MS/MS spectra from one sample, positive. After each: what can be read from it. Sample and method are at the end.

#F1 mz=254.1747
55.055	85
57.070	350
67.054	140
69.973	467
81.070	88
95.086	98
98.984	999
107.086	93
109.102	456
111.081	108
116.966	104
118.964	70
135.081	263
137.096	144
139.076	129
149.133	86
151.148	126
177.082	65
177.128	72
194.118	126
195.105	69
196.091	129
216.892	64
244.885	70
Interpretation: Low-mass fragments fit 151.148 C11H19+, 149.133 C11H17+, 137.096 C9H13O+, 135.081 C9H11O+, 111.081 C7H11O+, 109.102 C8H13+, 107.086 C8H11+, 95.086 C7H11+, 81.070 C6H9+, 67.054 C5H7+, 57.070 C4H9+, 55.055 C4H7+. No confident formula. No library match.

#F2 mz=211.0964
55.055	231	C4H7+
67.054	45	C5H7+
69.960	49
71.049	164	C4H7O+
77.039	23
79.054	150	C6H7+
80.945	249
81.070	98	C6H9+
83.049	57	C5H7O+
83.085	52	C6H11+
91.054	218	C7H7+
93.070	32
95.049	99	C6H7O+
98.955	65
101.059	50	C5H9O2+
103.054	82	C8H7+
105.044	63
105.070	191	C8H9+
109.065	46	C7H9O+
111.044	111	C6H7O2+
116.966	633
120.057	27
121.065	85	C8H9O+ (loss of C3H6O3)
135.080	56	C9H11O+ (loss of C2H4O3)
144.961	418
150.067	42
151.075	999	C9H11O2+ (loss of C2H4O2)
165.091	697	C10H13O2+ (loss of CH2O2)
193.086	184	C11H13O3+ (loss of H2O)
195.138	22
Interpretation: [M+H]+ of C11H14O4; best candidate, uncertain: 3-(3,5-dimethoxyphenyl)propanoic acid, COc1cc(CCC(=O)O)cc(OC)c1.
Ranked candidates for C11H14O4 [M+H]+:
- 3-(3,5-dimethoxyphenyl)propanoic acid, COc1cc(CCC(=O)O)cc(OC)c1 0.67
- none of these 0.33

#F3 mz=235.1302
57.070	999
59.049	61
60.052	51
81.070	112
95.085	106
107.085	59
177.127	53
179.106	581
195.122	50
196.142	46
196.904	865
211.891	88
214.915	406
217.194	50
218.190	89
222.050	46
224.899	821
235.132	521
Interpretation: Low-mass fragments fit 107.085 C8H11+, 95.085 C7H11+, 81.070 C6H9+, 59.049 C3H7O+, 57.070 C4H9+. No confident formula. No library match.

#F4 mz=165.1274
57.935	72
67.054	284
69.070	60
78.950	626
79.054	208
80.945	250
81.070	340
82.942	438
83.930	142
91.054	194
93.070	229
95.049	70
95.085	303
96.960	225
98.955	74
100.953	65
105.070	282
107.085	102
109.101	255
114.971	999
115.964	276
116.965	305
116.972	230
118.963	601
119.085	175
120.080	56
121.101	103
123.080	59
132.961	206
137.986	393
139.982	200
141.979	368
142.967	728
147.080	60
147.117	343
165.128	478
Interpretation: Ion formula probably C11H17O+. Much of the strong signal is not assigned to this ion.

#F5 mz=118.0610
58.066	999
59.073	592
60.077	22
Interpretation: Ion C3H8N3O2+, likely [M+H]+ of C3H7N3O2; structure open.

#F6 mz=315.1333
65.977	58
67.054	96	C5H7+
79.054	68	C6H7+
81.070	71	C6H9+
167.072	91
182.096	391	C13H12N+
194.117	105	C11H16NO2+
195.071	117
195.137	97
196.111	77	C14H14N+
199.123	226	C13H15N2+
210.091	452	C14H12NO+
212.094	325	C13H12N2O+•
213.100	100
224.106	95	C15H14NO+ (loss of C2H5NO3)
225.101	84
226.842	222
227.118	999	C14H15N2O+ (loss of C3H4O3)
228.123	116
240.090	96
255.111	587
269.127	388
272.115	282	C15H16N2O3+•
287.138	133	C16H19N2O3+ (loss of CO)
Interpretation: Ion C17H19N2O4+, likely [M+H]+ of C17H18N2O4; structure open. Likely class: Tetrapyrroles and derivatives.
Ranked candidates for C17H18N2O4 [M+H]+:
- C=CC1=C(C)C(=O)NC1=Cc1[nH]c(C=O)c(CCC(=O)O)c1C 0.26
- C=CC1=C(C)C(=Cc2[nH]c(C=O)c(CCC(=O)O)c2C)NC1=O 0.13
- CCC1=C(C)C(=O)n2c1cc1c(C)c(CC(=O)O)c(C)n1c2=O 0.04
- none of these 0.57

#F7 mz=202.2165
55.055	154	C4H7+
57.070	250	C4H9+
62.060	145	C2H8NO+
67.054	5
69.956	16
71.086	74	C5H11+
83.049	22
84.052	21
85.101	50	C6H13+
91.054	8
101.060	26
102.063	19
105.070	17
111.044	19
112.047	25
119.085	5
130.058	17
142.077	10
184.206	101	C12H26N+ (loss of H2O)
194.117	22
195.104	6
195.139	23
195.995	11
196.091	5
196.932	19
202.217	999	C12H28NO+ precursor
Interpretation: Ion C12H28NO+, likely [M+H]+ of C12H27NO; structure open.

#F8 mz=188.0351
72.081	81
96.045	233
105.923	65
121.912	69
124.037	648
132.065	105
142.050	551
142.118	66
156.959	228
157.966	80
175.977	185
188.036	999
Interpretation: [M+Na]+ of C5H11NO3S; best candidate, uncertain: Methionine sulfoxide, C[S+]([O-])CCC(N)C(=O)O.

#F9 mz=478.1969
94.065	59	C6H8N+
106.065	140	C7H8N+
108.081	70	C7H10N+
134.061	67	C8H8NO+
152.071	173	C8H10NO2+
194.117	112	C11H16NO2+
195.138	84	C12H19O2+
209.107	58	C14H13N2+
225.103	133	C14H13N2O+
237.102	183	C15H13N2O+
239.118	202	C15H15N2O+
251.116	150	C13H17NO4+•
267.111	71
269.127	57	C16H17N2O2+
283.109	75	C16H15N2O3+
285.125	60
297.123	249	C17H17N2O3+
302.128	128	C19H16N3O+
303.134	250	C16H19N2O4+
304.146	117	C21H20O2+•
313.129	60
316.143	180	C20H18N3O+
317.150	84	C17H21N2O4+
318.159	852	C20H20N3O+
330.160	107	C21H20N3O+
346.154	539	C21H20N3O2+
372.170	141	C23H22N3O2+
376.167	215
377.173	347
390.183	421	C25H26O4+•
405.167	153	C23H23N3O4+•
418.177	147
432.190	58	C25H26N3O4+ (loss of CH2O2)
450.202	999	C25H28N3O5+ (loss of CO)
460.184	98
478.197	759	C26H28N3O6+ precursor
Interpretation: Ion C26H28N3O6+, likely [M+H]+ of C26H27N3O6; structure open. Likely class: Tetrapyrroles and derivatives.

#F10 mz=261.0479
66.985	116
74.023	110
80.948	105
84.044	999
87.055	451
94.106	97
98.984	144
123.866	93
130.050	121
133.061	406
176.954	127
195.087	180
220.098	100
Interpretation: Low-mass fragments fit 130.050 C5H8NO3+, 87.055 C3H7N2O+, 84.044 C4H6NO+, 74.023 C2H4NO2+. Tentative formulas, best first: C7H14KN2O6+ 0.17. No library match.

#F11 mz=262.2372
56.050	181	C3H6N+
57.070	114	C4H9+
58.065	42	C3H8N+
69.899	69
69.963	52
72.937	74
74.060	244	C3H8NO+
75.026	23
88.076	752	C4H10NO+
93.036	19
95.049	19
116.966	19
118.086	95	C5H12NO2+
122.081	117	C4H12NO3+
180.889	126
194.118	84
195.138	50
195.996	26
196.904	228
214.217	714	C13H28NO+ (loss of CH4O2)
214.914	33
224.900	213
226.893	72
262.237	999	C14H32NO3+ precursor
Interpretation: [M+H]+ of C14H31NO3; a weak lead is N,N-bis(2-hydroxyethyl)decan-1-amine oxide, CCCCCCCCCC[N+]([O-])(CCO)CCO or something close to it.
Ranked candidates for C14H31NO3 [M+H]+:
- N,N-bis(2-hydroxyethyl)decan-1-amine oxide, CCCCCCCCCC[N+]([O-])(CCO)CCO 0.60
- none of these 0.40

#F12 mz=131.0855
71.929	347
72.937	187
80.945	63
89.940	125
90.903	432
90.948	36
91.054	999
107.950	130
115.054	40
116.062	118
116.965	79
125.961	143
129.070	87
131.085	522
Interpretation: Ion formula probably C10H11+.

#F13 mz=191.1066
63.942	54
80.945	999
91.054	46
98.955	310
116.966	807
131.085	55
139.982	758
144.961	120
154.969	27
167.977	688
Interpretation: Ion formula probably C12H15O2+. This spectrum alone may not be enough to confirm it. Much of the strong signal is not assigned to this ion.

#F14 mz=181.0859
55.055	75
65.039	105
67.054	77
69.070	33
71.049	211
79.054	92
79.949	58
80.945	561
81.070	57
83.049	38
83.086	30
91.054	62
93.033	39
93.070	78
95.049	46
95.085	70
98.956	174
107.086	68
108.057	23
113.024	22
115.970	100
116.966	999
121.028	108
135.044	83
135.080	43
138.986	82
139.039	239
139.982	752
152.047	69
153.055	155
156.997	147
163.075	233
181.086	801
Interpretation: Ion C10H13O3+, likely [M+H]+ of C10H12O3; structure open. Much of the strong signal is not assigned to this ion.

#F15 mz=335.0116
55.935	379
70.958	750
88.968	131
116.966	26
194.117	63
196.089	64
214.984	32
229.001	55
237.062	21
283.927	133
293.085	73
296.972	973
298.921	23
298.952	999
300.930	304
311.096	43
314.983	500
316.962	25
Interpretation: Reads as inorganic or metal-containing ion.

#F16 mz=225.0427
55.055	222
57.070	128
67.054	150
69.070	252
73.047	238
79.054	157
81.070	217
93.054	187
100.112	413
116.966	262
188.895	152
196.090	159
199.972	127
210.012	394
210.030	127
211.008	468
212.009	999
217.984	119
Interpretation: Low-mass fragments fit 93.054 C3H9O3+, 81.070 C6H9+, 79.054 C6H7+, 69.070 C5H9+, 67.054 C5H7+, 57.070 C4H9+, 55.055 C4H7+. No confident formula. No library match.
